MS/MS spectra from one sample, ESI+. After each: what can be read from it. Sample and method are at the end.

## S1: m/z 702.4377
{184.0737, 0.979} | {185.0795, 0.081} | {203.1055, 0.089} C13H15O2+ | {264.1632, 0.053}
{267.2732, 0.060} | {341.3089, 0.154} C24H39N+• | {543.4073, 0.099} C34H55O5+ | {544.4125, 0.048}
{561.4125, 1.000} C34H57O6+ | {562.4203, 0.356} C30H61NO6P+ | {563.4295, 0.062} C34H59O6+ | {604.5429, 0.046}
{684.4207, 0.072} C36H63NO9P+ (loss of H2O) | {700.4575, 0.068}
Call: Best ion formula, uncertain: C36H65NO10P+. It comes off at 499 s.

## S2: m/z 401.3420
{95.0873, 0.085} | {109.1004, 0.062} C8H13+ | {121.0977, 0.045} | {125.0615, 0.045}
{135.1147, 0.054} | {149.1332, 0.061} C11H17+ | {159.1188, 0.057} | {175.1113, 0.144} C12H15O+
{189.1648, 0.044} C14H21+ | {201.1271, 0.048} C14H17O+ | {205.1969, 0.058} | {219.2137, 0.050}
{253.1960, 0.048} | {365.3215, 0.119} C27H41+ (loss of 2 H2O) | {383.3329, 0.245} C27H43O+ (loss of H2O) | {401.3413, 1.000} C27H45O2+ (precursor)
Call: C27H45O2+; most likely C27H44O2 as [M+H]+. No structure assigned. Class: Steroids and steroid derivatives. It comes off at 567 s.
Ranked candidates: alfacalcidol, C=C1C(=CC=C2CCCC3(C)C2CCC3C(C)CCCC(C)C)CC(O)CC1O as [M+H]+ 0.32 | cholesta-5,7-dien-3beta,25-diol, CC(CCCC(C)(C)O)C1CCC2C3=CC=C4CC(O)CCC4(C)C3CCC21C as [M+H]+ 0.09 | 7alpha,25-dihydroxycholesterol, CC(CCCC(C)(C)O)C1CCC2C3C(O)C=C4CC(O)CCC4(C)C3CCC12C as [M+H-H2O]+ 0.08 | 7-Oxocholesterol, CC(C)CCCC(C)C1CCC2C3C(=O)C=C4CC(O)CCC4(C)C3CCC12C as [M+H]+ 0.05 | none of these 0.46

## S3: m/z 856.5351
{117.0704, 0.035} | {121.1003, 0.025} | {129.0702, 0.032} | {131.0859, 0.033}
{145.0997, 0.026} | {147.0807, 0.023} | {184.0735, 1.000} | {185.0762, 0.082}
{267.2660, 0.029} | {310.3098, 0.022} | {331.1902, 0.026} | {341.3049, 0.203} C21H41O3+
{342.3107, 0.046} | {395.3149, 0.025} | {425.3295, 0.026} | {585.4538, 0.090} C37H61O5+
{586.4511, 0.040} | {597.4512, 0.180} | {598.4620, 0.072} | {611.4661, 0.053}
{612.4770, 0.035} | {631.4405, 0.021} | {708.4594, 0.025} | {715.5178, 0.028}
{755.4240, 0.024} | {853.7302, 0.028} | {854.5653, 0.030} | {854.7281, 0.030}
Call: Best ion formula, uncertain: C43H80NNaO12P+. This ion alone may not settle the call. It comes off at 575 s.

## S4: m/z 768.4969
{91.0527, 0.076} | {93.0716, 0.099} | {95.0856, 0.110} C7H11+ | {107.0837, 0.084}
{117.0701, 0.080} C9H9+ | {119.0843, 0.125} | {131.0862, 0.125} C10H11+ | {133.1004, 0.113} C10H13+
{135.1169, 0.054} C10H15+ | {145.0918, 0.067} | {147.1172, 0.072} C11H15+ | {159.1172, 0.076} C12H15+
{161.1316, 0.077} C12H17+ | {173.1296, 0.082} | {184.0733, 1.000} | {341.3096, 0.070}
{354.2844, 0.087} | {385.2770, 0.070} | {386.2794, 0.055} | {589.4192, 0.081}
{609.4870, 0.102} C40H65O4+ | {610.4860, 0.095} C39H64NO4+ | {625.4807, 0.131} | {627.4766, 0.842} C43H63O3+
{628.4832, 0.311} | {629.4847, 0.054} | {765.6382, 0.082} | {766.5361, 0.071}
Call: Best ion formula, uncertain: C45H71NO7P+. It comes off at 575 s.

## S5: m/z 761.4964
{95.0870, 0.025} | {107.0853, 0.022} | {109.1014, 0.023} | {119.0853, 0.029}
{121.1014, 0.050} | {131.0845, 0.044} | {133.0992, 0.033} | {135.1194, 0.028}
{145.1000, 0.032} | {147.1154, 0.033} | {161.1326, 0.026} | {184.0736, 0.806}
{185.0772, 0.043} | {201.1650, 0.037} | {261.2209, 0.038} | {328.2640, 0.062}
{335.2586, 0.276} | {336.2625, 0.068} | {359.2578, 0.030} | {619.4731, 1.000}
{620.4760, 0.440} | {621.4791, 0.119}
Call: Ion formula C43H71NO8P+; adduct and structure open. What was isolated is the M+1 isotope of that ion. It comes off at 577 s.

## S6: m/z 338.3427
{69.0707, 0.261} C5H9+ | {81.0701, 0.237} C6H9+ | {83.0853, 0.702} C6H11+ | {93.0701, 0.274} C7H9+
{95.0857, 0.557} C7H11+ | {97.0651, 0.362} C6H9O+ | {97.1015, 0.721} C7H13+ | {100.0762, 0.491} C5H10NO+
{107.0852, 0.357} C8H11+ | {109.1009, 0.408} C8H13+ | {111.0806, 0.396} C7H11O+ | {111.1166, 0.404} C8H15+
{114.0916, 0.509} C6H12NO+ | {121.1016, 0.491} C9H13+ | {123.1167, 0.194} C9H15+ | {125.0968, 0.340} C8H13O+
{128.1058, 0.379} | {135.1169, 0.836} C10H15+ | {139.1124, 0.294} C9H15O+ | {142.1225, 0.318} C8H16NO+
{149.1331, 0.625} C11H17+ | {156.1380, 0.209} C9H18NO+ | {163.1487, 0.272} C12H19+ | {170.1549, 0.203} C10H20NO+
{296.3322, 0.235} C20H42N+ (loss of C2H2O) | {303.3054, 0.437} C22H39+ (loss of H2O + NH3) | {321.3166, 0.371} C22H41O+ (loss of NH3) | {338.3420, 1.000} C22H44NO+ (precursor)
Call: C22H44NO+; most likely C22H43NO as [M+H]+. No structure assigned. Class: Fatty Acyls. It comes off at 583 s.

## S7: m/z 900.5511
{86.0970, 0.055} C5H12N+ | {146.9819, 0.352} C2H5NaO4P+ | {164.9924, 0.024} | {513.2385, 0.072}
{514.2399, 0.021} | {550.3306, 0.024} | {695.5051, 0.128} | {696.5070, 0.061}
{717.4863, 1.000} | {718.4901, 0.531} | {719.4925, 0.134} | {720.4951, 0.029}
{841.4786, 0.659} C49H71NaO8P+ (loss of C3H9N) | {842.4825, 0.371} C49H72NaO8P+• | {843.4854, 0.090} | {900.5522, 0.942} C52H80NNaO8P+ (precursor)
Call: Likely the lipid PC 44:12 (C52H80NO8P, [M+Na]+). It comes off at 613 s.

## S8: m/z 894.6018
{146.9817, 0.035} | {184.0734, 1.000} | {185.0769, 0.056} | {196.0735, 0.092} C6H15NO4P+
{717.4851, 0.117} C42H70O7P+ | {841.4781, 0.065} | {891.7051, 0.077} | {892.7091, 0.053}
{894.6010, 0.135} C53H85NO8P+ (precursor)
Call: Best ion formula, uncertain: C53H85NO8P+. It comes off at 617 s.

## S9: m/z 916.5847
{86.0974, 0.065} C5H12N+ | {93.0727, 0.025} | {98.0961, 0.026} | {131.0874, 0.023}
{146.9841, 0.057} C4H4O4P+ | {184.0737, 0.129} | {317.2080, 0.047} C18H30NaO3+ | {399.2867, 0.069}
{601.5197, 0.030} | {602.5171, 0.024} | {613.4824, 0.022} | {635.4734, 0.036}
{637.4767, 0.036} | {733.5182, 1.000} | {734.5182, 0.509} | {735.5213, 0.157}
{736.5198, 0.030} | {857.5106, 0.921} C50H75NaO8P+ (loss of C3H9N) | {858.5153, 0.596} C50H76NaO8P+• | {859.5180, 0.157}
{860.5244, 0.034} | {913.5489, 0.028} | {913.7627, 0.021} | {914.5527, 0.029}
{914.5977, 0.022} | {916.5854, 0.894} C53H84NNaO8P+ (precursor)
Call: C53H84NNaO8P+; most likely C53H84NO8P as [M+Na]+. No structure assigned. It comes off at 621 s.

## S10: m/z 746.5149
{95.0859, 0.070} C7H11+ | {107.0852, 0.037} | {117.0706, 0.037} | {119.0834, 0.054}
{121.1004, 0.051} C9H13+ | {131.0868, 0.045} | {133.1014, 0.064} C10H13+ | {145.1017, 0.036}
{147.1156, 0.034} | {159.1165, 0.042} C12H15+ | {184.0741, 0.385} | {195.0010, 0.034}
{225.2233, 0.035} | {264.2718, 0.081} | {277.2528, 0.041} C19H33O+ | {299.2593, 0.035}
{354.2789, 0.067} C24H36NO+ | {359.2565, 0.072} C23H35O3+ | {362.2455, 0.127} C18H37NO4P+ | {363.2530, 0.039}
{385.2735, 1.000} | {386.2785, 0.287} | {605.4931, 0.104} C41H65O3+ | {606.5067, 0.045}
{607.4972, 0.079} | {609.4882, 0.496} | {610.4937, 0.086} | {746.5226, 0.038}
Call: Best ion formula, uncertain: C43H73NO7P+. Class: Glycerophospholipids. It comes off at 624 s.

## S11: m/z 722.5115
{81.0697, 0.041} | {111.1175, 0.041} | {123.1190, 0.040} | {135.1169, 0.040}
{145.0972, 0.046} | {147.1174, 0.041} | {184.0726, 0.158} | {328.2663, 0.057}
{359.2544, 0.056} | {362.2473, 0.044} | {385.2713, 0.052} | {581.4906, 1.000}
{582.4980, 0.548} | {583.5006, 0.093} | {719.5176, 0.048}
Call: Ion formula C41H73NO7P+; adduct and structure open. It comes off at 631 s.

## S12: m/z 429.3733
{109.1016, 0.026} | {135.0800, 0.042} C9H11O+ | {137.0965, 0.053} C9H13O+ | {139.0767, 0.032}
{149.0967, 0.167} C10H13O+ | {159.1168, 0.030} | {163.1118, 0.193} C11H15O+ | {164.1167, 0.026}
{165.0912, 1.000} C10H13O2+ | {166.0942, 0.133} | {167.0706, 0.057} | {175.1110, 0.039}
{177.0917, 0.220} C11H13O2+ | {177.1260, 0.031} | {178.0955, 0.026} | {179.1075, 0.035}
{187.1113, 0.056} C13H15O+ | {191.1070, 0.181} C12H15O2+ | {192.1097, 0.028} | {201.1281, 0.040} C14H17O+
{203.1073, 0.032} | {205.1234, 0.205} C13H17O2+ | {219.1385, 0.115} C14H19O2+ | {233.1544, 0.057} C15H21O2+
{247.1699, 0.034} | {261.1845, 0.029} | {303.2319, 0.030} | {429.3729, 0.182} C29H49O2+ (precursor)
Call: C29H49O2+; most likely C29H48O2 as [M+H]+. No structure assigned. Class: Prenol lipids. It comes off at 632 s.
Ranked candidates for C29H48O2 [M+H]+: C=C(C)CCCC(C)CCCC(C)CCCC1(C)CCc2c(C)c(O)c(C)c(C)c2O1 0.30 | C=C(C)C(CCC(C)CCCC(C)C)CCC1(C)CCc2c(C)c(O)c(C)c(C)c2O1 0.03 | none of these 0.67

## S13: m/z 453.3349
{187.0367, 1.000} C9H8NaO3+ | {188.0409, 0.102} | {205.0456, 0.042} | {453.3370, 0.139} C28H46NaO3+ (precursor)
Call: Best ion formula, uncertain: C28H46NaO3+. It comes off at 638 s.
Ranked candidates for C28H46O3 [M+Na]+: Cc1c(O)cc2c(c1C=O)OC(C)(CCCC(C)CCCC(C)CCCC(C)C)CC2 0.11 | Cc1cc(O)c(C=O)c2c1OC(C)(CCCC(C)CCCC(C)CCCC(C)C)CC2 0.10 | CC(=O)c1c(O)ccc2c1OC(C)(CCCC(C)CCCC(C)CCCC(C)C)CC2 0.06 | CC(=O)c1cc2c(cc1O)OC(C)(CCCC(C)CCCC(C)CCCC(C)C)CC2 0.04 | none of these 0.69

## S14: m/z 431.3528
{137.0618, 0.062} | {137.0973, 0.048} | {149.0955, 0.079} C10H13O+ | {151.0741, 0.147}
{163.1116, 0.169} C11H15O+ | {165.0630, 0.084} | {165.0910, 1.000} C10H13O2+ | {166.0938, 0.127}
{167.0703, 0.287} C9H11O3+ | {173.1321, 0.050} C13H17+ | {175.1116, 0.048} C12H15O+ | {177.0908, 0.201} C11H13O2+
{179.0717, 0.046} | {179.1062, 0.058} C11H15O2+ | {187.1102, 0.040} | {191.1070, 0.224} C12H15O2+
{192.1108, 0.049} | {193.0843, 0.071} | {193.1218, 0.034} | {201.1293, 0.035}
{203.1047, 0.070} | {205.1222, 0.167} C13H17O2+ | {207.1029, 0.086} | {219.1370, 0.130} C14H19O2+
{233.1515, 0.059} | {261.1821, 0.046} | {429.3708, 0.187} | {431.3566, 0.069} C28H47O3+ (precursor)
Call: Best ion formula, uncertain: C28H47O3+. A better scan would help confirm this. It comes off at 639 s.
Ranked candidates for C28H46O3 [M+H]+: CC1=C(C)C2=C(CCC(C)(CCCC(C)CCCC(C)CCCC(C)C)O2)C(=O)C1=O 0.07 | CC(=CCC1=C(O)C(C)=C(C)C(=O)C1=O)CCCC(C)CCCC(C)CCCC(C)C 0.04 | Cc1c(O)cc2c(c1C)OC(C)(CCCC(C)CCCC(C)CCCC(C)C)CC2=O 0.03 | none of these 0.86

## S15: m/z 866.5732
{95.0819, 0.023} | {121.1013, 0.035} | {131.0853, 0.036} | {184.0735, 1.000}
{185.0721, 0.031} | {196.0763, 0.070} C13H10NO+ | {354.2831, 0.029} | {725.5515, 0.572} C49H73O4+
{726.5498, 0.289} | {727.5573, 0.104} | {863.5624, 0.025} | {864.5273, 0.027}
{864.5790, 0.055} | {866.5745, 0.058} C51H81NO8P+ (precursor)
Call: Best ion formula, uncertain: C51H81NO8P+. It comes off at 663 s.

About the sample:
Source given for the study: food metagenome
Instrument: maXis
Study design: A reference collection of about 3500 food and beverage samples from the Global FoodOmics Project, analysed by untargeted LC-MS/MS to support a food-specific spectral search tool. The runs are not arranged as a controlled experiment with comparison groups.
Material: food and beverage
Extract: ethanol
Method: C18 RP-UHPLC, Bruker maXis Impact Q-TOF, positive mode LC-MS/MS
Study: Global Foodomics dataset 3500
Repository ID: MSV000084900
